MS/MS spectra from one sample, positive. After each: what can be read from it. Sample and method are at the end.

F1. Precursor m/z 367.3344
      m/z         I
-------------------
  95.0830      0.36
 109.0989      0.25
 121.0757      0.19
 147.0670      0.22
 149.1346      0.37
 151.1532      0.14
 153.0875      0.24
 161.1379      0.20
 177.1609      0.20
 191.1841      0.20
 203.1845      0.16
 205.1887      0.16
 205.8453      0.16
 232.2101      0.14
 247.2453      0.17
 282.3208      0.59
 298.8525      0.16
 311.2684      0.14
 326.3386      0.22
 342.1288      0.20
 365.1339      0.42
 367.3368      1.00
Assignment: Tentative composition C27H43+. A better scan would help confirm this. Much of the strong signal is not assigned to this ion. RT 12.3 min.

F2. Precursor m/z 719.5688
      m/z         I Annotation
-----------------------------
 125.0000      0.05 C2H6O4P+
 184.0737      1.00 C5H15NO4P+
 185.0769      0.09
 308.2939      0.02
 538.5196      0.02
 556.5262      0.05
 557.5281      0.02
 577.5211      0.22
 578.5245      0.12
 716.5266      0.02
 719.5690      0.35 C39H80N2O7P+ precursor
Assignment: Likely formula C39H79N2O7P ([M+H]+, ion C39H80N2O7P+). Estimated probability 0.87. RT 12.4 min.

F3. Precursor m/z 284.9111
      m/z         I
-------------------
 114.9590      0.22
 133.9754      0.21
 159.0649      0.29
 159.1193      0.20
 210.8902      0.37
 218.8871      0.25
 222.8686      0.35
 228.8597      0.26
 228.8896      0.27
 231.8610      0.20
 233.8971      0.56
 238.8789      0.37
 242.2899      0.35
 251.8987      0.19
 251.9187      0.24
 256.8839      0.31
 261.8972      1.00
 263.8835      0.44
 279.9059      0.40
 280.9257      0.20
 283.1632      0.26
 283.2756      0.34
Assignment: Reads as inorganic or metal-containing ion. Estimated probability 0.65. RT 12.8 min.

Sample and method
Sample origin: Mus musculus
Acquired on: Bruker impact HD (Q-TOF)
Material: fetal intestine
Time: embryonic day 17.5
Study: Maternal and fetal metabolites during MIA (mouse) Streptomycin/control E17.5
